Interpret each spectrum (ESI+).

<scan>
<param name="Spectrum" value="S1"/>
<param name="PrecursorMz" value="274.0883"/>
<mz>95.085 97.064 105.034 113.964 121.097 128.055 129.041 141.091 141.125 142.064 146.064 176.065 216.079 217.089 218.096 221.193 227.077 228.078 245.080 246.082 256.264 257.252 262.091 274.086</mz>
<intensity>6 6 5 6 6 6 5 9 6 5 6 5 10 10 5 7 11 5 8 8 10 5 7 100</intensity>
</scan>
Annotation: Ion formula probably C18H12NO2+. RT = 4.9 min

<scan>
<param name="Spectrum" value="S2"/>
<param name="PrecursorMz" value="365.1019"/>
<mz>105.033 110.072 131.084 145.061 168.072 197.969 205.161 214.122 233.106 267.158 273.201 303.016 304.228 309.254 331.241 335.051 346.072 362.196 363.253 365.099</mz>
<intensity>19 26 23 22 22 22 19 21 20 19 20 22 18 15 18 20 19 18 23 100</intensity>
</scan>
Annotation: Ion formula probably C19H18NaO6+. This ion alone may not settle the call. RT = 4.4 min

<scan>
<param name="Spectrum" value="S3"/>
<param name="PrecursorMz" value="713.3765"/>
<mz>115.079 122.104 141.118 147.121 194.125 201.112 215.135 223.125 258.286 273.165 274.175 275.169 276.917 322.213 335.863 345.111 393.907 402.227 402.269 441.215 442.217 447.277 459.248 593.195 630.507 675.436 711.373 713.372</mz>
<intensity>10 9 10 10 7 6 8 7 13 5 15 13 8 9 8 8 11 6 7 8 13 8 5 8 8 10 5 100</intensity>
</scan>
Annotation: Ion formula probably C34H58NaO14+. This ion alone may not settle the call. RT = 5.5 min

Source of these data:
Organism: Homo sapiens
Mass spectrometer: maXis
This injection: material: skin swab
Title: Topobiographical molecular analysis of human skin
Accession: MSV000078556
